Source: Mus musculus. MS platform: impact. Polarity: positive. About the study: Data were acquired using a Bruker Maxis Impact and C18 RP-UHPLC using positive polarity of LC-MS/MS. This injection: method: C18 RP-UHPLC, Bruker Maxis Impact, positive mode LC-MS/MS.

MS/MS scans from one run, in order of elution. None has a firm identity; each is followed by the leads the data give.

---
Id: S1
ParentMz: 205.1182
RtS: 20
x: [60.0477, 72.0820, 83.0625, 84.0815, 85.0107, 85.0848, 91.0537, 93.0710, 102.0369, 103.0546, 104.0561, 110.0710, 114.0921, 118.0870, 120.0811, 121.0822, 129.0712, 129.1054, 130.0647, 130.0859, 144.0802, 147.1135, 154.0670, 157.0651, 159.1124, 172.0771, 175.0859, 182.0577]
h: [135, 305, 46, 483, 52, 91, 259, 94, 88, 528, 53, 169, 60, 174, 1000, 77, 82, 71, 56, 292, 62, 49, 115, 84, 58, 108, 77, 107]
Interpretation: Ion formula probably C8H17N2O4+. This spectrum alone may not be enough to confirm it.

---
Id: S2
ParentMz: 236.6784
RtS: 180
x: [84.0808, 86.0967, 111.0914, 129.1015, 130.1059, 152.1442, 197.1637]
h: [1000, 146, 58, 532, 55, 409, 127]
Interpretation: Unknown.

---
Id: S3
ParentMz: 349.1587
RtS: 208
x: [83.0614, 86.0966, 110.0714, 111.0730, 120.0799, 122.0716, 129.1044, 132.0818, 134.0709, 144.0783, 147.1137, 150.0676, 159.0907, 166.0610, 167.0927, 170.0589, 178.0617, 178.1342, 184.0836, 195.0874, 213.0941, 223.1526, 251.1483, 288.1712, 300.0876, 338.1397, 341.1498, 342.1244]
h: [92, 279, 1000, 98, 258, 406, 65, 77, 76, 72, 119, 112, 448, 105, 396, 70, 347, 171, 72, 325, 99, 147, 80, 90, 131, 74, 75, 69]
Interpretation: Small ions: 167.0927 C7H11N4O+, 134.0709 C7H8N3+, 110.0714 C5H8N3+, 86.0966 C5H12N+.

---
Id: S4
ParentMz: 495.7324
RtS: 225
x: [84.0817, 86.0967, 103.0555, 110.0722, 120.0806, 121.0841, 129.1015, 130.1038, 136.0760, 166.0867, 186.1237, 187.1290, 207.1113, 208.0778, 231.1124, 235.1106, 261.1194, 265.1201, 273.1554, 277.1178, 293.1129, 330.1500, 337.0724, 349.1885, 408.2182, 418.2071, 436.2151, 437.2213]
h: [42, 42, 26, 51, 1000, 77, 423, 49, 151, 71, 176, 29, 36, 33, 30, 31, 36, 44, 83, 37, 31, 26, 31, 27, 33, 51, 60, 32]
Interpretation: Small ions: 166.0867 C9H12NO2+, 136.0760 C8H10NO+.

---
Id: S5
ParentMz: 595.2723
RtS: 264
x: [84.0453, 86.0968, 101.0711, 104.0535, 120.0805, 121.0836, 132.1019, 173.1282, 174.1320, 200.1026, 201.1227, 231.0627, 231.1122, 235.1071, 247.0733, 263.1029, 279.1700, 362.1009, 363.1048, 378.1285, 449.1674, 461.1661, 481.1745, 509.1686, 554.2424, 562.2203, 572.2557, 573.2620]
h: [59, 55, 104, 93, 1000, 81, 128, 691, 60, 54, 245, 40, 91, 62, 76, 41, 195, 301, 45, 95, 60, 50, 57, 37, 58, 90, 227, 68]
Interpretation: Ion formula probably C26H39N6O10+.
Ranked candidates for C26H38N6O10 [M+H]+: CC(C)CC(NC(=O)C(N)CO)C(=O)NC(CC(=O)O)C(=O)NC(Cc1ccccc1)C(=O)NCC(=O)NCC(=O)O (in silico), p=0.05; CC(C)CC(N)C(=O)NC(CC(=O)O)C(=O)NC(CC(N)=O)C(=O)NC(Cc1ccccc1)C(=O)NC(CO)C(=O)O, p=0.05; CC(C)CC(NC(=O)C(CO)NC(=O)C(N)CC(N)=O)C(=O)NC(CC(=O)O)C(=O)NC(Cc1ccccc1)C(=O)O, p=0.04; not listed, p=0.86
Peaks: 461.1661 = C21H25N4O8+ (C5H14N2O2 lost); 378.1285 = C17H20N3O7+; 279.1700 = C15H23N2O3+; 235.1071 = C12H15N2O3+; 231.1122 = C13H15N2O2+; 201.1227 = C9H17N2O3+; 200.1026 = C8H14N3O3+; 173.1282 = C8H17N2O2+; 132.1019 = C6H14NO2+; 101.0711 = C4H9N2O+; 86.0968 = C5H12N+
